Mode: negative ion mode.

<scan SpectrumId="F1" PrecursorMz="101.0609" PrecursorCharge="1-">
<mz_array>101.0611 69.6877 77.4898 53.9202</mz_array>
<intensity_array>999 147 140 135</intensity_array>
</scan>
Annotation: Ion formula C5H9O2-; adduct and structure open. This scan alone may not settle the call. tR 4.5 min. Collision energy 77.

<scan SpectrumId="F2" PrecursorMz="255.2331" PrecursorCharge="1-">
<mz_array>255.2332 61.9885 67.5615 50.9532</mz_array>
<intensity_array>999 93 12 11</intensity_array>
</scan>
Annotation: Ion formula C16H31O2-; adduct and structure open. This scan alone may not settle the call. tR 4.5 min. Collision energy 77.

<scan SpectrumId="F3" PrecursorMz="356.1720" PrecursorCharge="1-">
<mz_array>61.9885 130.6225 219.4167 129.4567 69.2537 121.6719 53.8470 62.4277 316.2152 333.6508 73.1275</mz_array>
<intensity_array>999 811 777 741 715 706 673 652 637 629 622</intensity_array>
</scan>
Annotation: Tentative composition C17H26NO7-. This scan alone may not settle the call. Much of the strong signal is not assigned to this ion. tR 4.5 min. Collision energy 77.

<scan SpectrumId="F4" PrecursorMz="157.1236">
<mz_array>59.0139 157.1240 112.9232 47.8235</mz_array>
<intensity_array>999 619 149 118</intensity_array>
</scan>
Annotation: Likely formula C9H18O2 ([M-H]-, ion C9H17O2-). Confidence 0.98. The spectrum may be mixed. tR 4.5 min. Collision energy 77.
Ranked candidates for C9H18O2 [M-H]-: 0.04 3-ethyl-3,4-dimethylpentanoic acid, CCC(C)(CC(=O)O)C(C)C; 0.04 3,5,5-trimethyl-hexanoic acid, CC(CC(=O)O)CC(C)(C)C; 0.04 Heptyl acetate, CCCCCCCOC(C)=O; 0.88 something else
Peaks: 157.1240: precursor; 59.0139: C2H3O2- (C7H14 lost)

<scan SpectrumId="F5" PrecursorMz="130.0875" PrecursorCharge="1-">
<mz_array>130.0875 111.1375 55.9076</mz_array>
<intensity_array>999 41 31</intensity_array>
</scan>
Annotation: Ion formula C6H12NO2-; adduct and structure open. This scan alone may not settle the call. tR 4.5 min. Collision energy 77.

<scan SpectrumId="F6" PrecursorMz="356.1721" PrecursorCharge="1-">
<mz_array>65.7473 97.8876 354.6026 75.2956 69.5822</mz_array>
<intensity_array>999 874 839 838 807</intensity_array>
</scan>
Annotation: Tentative composition C17H26NO7-. This scan alone may not settle the call. Much of the strong signal is not assigned to this ion. tR 4.5 min. Collision energy 77.

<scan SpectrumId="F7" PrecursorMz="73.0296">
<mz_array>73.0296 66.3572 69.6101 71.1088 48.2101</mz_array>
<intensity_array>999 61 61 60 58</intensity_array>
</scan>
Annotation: Ion formula C3H5O2-; adduct and structure open. This scan alone may not settle the call. tR 4.4 min. Collision energy 77.

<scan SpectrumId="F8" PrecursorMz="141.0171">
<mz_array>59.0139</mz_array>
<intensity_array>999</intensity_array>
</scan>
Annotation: Tentative composition C4H6NaO4-. This ion alone may not settle the call. Confidence 0.90. tR 4.5 min. Collision energy 77.
Peaks: 59.0139: C2H3O2- (C2H3NaO2 lost)

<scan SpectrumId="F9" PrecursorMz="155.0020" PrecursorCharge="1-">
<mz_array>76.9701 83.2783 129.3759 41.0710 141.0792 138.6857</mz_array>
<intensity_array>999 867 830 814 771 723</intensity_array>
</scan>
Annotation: Tentative composition C3H7O5S-. This scan alone may not settle the call. Much of the strong signal is not assigned to this ion. tR 4.5 min. Collision energy 77.

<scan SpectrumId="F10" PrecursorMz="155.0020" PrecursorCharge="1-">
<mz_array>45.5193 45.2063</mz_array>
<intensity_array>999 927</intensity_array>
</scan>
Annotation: Tentative composition C3H7O5S-. This scan alone may not settle the call. Much of the strong signal is not assigned to this ion. tR 4.4 min. Collision energy 77.

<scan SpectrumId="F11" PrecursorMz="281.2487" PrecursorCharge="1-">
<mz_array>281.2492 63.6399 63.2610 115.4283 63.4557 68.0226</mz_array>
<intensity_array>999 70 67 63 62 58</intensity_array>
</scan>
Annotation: Ion formula C18H33O2-; adduct and structure open. This scan alone may not settle the call. tR 4.5 min. Collision energy 77.

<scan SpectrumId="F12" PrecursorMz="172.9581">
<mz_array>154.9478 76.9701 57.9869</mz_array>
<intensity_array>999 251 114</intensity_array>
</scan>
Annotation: Likely inorganic or metal-containing ion. Confidence 0.80. The spectrum may be mixed. tR 4.5 min. Collision energy 77.

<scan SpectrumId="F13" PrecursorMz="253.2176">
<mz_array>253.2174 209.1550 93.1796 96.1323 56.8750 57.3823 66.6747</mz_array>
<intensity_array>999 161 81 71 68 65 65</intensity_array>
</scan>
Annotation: Ion formula C16H29O2-; adduct and structure open. This scan alone may not settle the call. tR 4.5 min. Collision energy 77.

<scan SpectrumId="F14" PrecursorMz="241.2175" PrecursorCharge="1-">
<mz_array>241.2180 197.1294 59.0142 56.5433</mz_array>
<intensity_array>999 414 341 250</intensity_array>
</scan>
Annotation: Ion formula C15H29O2-; adduct and structure open. This scan alone may not settle the call. The spectrum may be mixed. tR 4.5 min. Collision energy 77.

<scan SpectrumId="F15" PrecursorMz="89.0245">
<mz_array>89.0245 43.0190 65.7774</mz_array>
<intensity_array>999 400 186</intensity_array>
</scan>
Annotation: Ion formula C3H5O3-; adduct and structure open. This scan alone may not settle the call. Confidence 0.98. tR 4.5 min. Collision energy 77.
Peaks: 89.0245: precursor; 43.0190: C2H3O- (CH2O2 lost)

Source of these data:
Mass spectrometer: Thermo Orbitrap Exploris 240
Preparation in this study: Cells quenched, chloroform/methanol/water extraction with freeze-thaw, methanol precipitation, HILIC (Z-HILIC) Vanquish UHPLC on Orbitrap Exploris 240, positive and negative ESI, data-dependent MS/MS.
Run type: pooled QC
Sample: material: Bacterial cells
Study: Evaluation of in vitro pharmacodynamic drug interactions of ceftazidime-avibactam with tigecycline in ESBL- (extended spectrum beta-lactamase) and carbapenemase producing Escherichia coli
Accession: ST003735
